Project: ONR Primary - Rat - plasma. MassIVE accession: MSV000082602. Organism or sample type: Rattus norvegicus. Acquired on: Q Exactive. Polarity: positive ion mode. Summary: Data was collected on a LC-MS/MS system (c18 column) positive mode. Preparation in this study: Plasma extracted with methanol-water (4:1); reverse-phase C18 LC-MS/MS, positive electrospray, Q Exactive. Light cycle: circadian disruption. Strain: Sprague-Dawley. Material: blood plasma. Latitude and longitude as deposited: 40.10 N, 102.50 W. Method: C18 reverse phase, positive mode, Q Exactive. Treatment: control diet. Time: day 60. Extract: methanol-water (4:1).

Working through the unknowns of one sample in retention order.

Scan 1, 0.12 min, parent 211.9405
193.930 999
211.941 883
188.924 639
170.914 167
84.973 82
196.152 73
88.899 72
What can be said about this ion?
Reads as inorganic or metal-containing ion.

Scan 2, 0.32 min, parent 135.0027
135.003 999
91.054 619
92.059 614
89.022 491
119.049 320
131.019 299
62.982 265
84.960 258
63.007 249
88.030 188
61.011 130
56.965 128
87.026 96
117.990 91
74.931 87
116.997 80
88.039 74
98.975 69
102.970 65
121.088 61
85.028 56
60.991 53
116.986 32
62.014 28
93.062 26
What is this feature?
Not annotated.

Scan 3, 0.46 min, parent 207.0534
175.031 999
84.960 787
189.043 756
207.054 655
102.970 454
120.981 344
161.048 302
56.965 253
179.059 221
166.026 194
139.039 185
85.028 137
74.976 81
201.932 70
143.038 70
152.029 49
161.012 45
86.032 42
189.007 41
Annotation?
Probably not a sample metabolite as such: calcium adduct ion, CaC6H15O5+.

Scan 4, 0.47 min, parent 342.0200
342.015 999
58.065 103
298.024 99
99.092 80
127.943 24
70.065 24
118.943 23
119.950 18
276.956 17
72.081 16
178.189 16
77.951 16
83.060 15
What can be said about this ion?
Fragments with one fitting formula: 99.092 C5H11N2+, 83.060 C4H7N2+, 72.081 C4H10N+, 70.065 C4H8N+, 58.065 C3H8N+. Possible markers: 70.065 (proline immonium).

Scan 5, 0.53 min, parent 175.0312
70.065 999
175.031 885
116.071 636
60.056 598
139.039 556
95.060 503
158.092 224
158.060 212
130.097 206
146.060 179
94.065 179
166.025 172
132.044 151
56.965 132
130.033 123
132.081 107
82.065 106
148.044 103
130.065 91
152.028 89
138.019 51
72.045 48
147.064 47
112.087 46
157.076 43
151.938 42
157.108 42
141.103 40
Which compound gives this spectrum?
Unassigned.

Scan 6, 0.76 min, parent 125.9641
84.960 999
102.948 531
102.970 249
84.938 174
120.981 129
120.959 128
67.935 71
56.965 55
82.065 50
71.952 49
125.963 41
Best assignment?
Reads as inorganic or metal-containing ion.

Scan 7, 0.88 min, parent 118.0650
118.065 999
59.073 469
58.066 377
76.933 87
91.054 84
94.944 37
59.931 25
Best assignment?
The ion is C8H8N+.

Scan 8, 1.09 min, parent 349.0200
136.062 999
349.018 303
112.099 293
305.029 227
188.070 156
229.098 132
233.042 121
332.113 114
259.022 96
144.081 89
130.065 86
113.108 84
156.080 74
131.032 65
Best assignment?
Fragments with one fitting formula: 144.081 C10H10N+, 136.062 C5H6N5+, 130.065 C9H8N+, 113.108 C6H13N2+. Possible markers: 136.062 (protonated adenine).

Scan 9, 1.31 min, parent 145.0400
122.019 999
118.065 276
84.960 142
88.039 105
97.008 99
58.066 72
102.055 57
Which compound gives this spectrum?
No annotation.

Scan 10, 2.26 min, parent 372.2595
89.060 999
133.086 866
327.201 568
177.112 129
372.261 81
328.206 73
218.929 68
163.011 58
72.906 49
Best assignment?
C16H38NO8+; most likely C16H34O8 as [M+NH4]+. No structure assigned. Likely class: Organooxygen compounds.
Candidates for C16H34O8 [M+NH4]+, with the chance of each: CCOCCOCCOCCOCCOCCOCCOCCO (0.30); CCC(O)COCCOCCOCCOCCOCCOCCO (0.05); something else (0.65)
Peak assignments: 89.060 = C4H9O2+; 133.086 = C6H13O3+; 177.112 = C8H17O4+; 327.201 = C14H31O8+; 372.261 = C16H38NO8+ (precursor)

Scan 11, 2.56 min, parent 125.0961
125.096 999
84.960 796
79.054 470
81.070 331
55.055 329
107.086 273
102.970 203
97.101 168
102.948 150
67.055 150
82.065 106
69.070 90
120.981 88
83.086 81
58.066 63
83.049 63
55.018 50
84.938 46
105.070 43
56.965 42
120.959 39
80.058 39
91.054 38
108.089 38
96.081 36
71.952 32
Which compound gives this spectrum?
C8H13O+; most likely C8H12O as [M+H]+. No structure assigned.
Peak assignments: 55.018 = C3H3O+; 55.055 = C4H7+; 67.055 = C5H7+; 69.070 = C5H9+; 79.054 = C6H7+; 81.070 = C6H9+; 83.049 = C5H7O+; 83.086 = C6H11+; 91.054 = C7H7+; 97.101 = C7H13+; 107.086 = C8H11+; 125.096 = C8H13O+ (precursor)

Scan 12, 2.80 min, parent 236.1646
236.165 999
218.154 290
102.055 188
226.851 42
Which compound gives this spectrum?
C14H22NO2+; most likely C14H21NO2 as [M+H]+. No structure assigned.
Peak assignments: 102.055 = C4H8NO2+; 218.154 = C14H20NO+; 236.165 = C14H22NO2+ (precursor)

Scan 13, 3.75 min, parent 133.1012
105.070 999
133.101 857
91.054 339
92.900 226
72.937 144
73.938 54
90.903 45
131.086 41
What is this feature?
C10H13+; most likely C10H14O as [M+H-H2O]+. No structure assigned. This scan alone may not settle the call.
Candidates for C10H14O [M+H-H2O]+, with the chance of each: Perillaldehyde, C=C(C)C1CC=C(C=O)CC1 (0.07); p-Cymen-8-ol, Cc1ccc(C(C)(C)O)cc1 (0.04); something else (0.89)
Peak assignments: 91.054 = C7H7+; 105.070 = C8H9+; 133.101 = C10H13+ (precursor)

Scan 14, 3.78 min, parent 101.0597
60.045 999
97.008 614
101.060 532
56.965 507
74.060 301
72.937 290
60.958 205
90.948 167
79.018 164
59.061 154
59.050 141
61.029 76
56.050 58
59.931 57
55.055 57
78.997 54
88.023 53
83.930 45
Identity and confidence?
Ion formula probably C5H9O2+. The call may need more than this one scan. Some main peaks are unassigned, so the spectrum may be mixed.

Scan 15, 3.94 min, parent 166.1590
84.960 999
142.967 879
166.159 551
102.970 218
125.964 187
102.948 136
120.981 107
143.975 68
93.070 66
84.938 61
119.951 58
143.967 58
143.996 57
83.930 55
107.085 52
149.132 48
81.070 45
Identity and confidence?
The ion is C11H20N+. May be an in-source fragment. Some main peaks are unassigned, so the spectrum may be mixed.
